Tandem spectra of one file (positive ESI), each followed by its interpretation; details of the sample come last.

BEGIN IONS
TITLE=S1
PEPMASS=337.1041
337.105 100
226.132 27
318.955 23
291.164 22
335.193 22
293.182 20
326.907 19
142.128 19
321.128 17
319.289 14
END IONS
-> Tentative composition C18H18NaO5+. Another ion of the same compound would help confirm this. RT 9.0 min.

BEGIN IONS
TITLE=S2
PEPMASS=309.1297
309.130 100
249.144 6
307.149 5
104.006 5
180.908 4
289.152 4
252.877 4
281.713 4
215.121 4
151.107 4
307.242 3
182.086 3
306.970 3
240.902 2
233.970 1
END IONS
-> Tentative composition C14H22NaO6+. Another ion of the same compound would help confirm this. RT 9.3 min.

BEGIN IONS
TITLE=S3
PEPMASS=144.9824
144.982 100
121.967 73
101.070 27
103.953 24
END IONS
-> Composition C5H2N2NaS+; not identified further. A better scan would help confirm this. RT 9.4 min.

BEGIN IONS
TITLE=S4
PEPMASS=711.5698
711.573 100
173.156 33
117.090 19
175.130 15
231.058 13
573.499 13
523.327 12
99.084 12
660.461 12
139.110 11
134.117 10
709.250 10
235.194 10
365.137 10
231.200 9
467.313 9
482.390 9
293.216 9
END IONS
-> Low-mass fragments fit 173.156 C10H21O2+, 134.117 C6H16NO2+. RT 9.4 min.

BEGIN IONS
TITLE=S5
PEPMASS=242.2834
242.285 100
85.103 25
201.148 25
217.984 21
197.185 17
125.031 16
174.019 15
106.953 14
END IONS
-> Tentative composition C16H36N+. RT 9.7 min.

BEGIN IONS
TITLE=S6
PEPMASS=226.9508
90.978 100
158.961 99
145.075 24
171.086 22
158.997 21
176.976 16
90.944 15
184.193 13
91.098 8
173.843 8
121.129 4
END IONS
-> Reads as inorganic or metal-containing ion. RT 10.0 min.

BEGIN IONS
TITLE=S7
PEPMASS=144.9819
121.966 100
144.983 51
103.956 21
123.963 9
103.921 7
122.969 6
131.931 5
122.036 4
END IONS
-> Reads as inorganic or metal-containing ion. RT 10.0 min.

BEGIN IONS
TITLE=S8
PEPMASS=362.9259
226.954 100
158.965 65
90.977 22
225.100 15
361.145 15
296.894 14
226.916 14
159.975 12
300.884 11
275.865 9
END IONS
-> Reads as inorganic or metal-containing ion. RT 10.0 min.

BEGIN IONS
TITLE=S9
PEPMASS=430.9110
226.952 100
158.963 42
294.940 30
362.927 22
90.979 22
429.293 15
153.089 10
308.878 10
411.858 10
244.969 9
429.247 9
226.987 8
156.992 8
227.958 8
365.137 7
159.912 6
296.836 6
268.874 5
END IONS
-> Reads as inorganic or metal-containing ion. RT 10.0 min.

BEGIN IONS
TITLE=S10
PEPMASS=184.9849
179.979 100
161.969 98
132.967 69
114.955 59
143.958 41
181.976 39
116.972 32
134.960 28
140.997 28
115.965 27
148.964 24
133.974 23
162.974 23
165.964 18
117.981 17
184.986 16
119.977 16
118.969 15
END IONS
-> Reads as inorganic or metal-containing ion. RT 10.0 min.

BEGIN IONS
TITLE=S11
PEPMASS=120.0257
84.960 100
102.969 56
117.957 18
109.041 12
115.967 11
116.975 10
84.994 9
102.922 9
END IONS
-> Reads as inorganic or metal-containing ion. A better scan would help confirm this. RT 10.0 min.

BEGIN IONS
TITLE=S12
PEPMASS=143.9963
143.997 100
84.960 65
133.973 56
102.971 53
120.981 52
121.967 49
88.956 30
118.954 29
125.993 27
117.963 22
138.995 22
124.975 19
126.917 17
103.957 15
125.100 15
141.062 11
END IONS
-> Reads as inorganic or metal-containing ion. A better scan would help confirm this. RT 10.0 min.

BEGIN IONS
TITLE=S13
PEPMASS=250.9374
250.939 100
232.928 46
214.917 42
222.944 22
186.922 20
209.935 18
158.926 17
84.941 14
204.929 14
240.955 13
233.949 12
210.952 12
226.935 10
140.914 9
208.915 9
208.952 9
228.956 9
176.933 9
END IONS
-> Reads as inorganic or metal-containing ion. A better scan would help confirm this. RT 10.0 min.

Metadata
Organism: Homo sapiens
Acquired on: maXis
This injection: clinical group: healthy; method: reverse phase C18, positive ESI, Maxis Impact II; time: Week 6; material: skin swab, chest
Study: Lululemon clothes study
Accession: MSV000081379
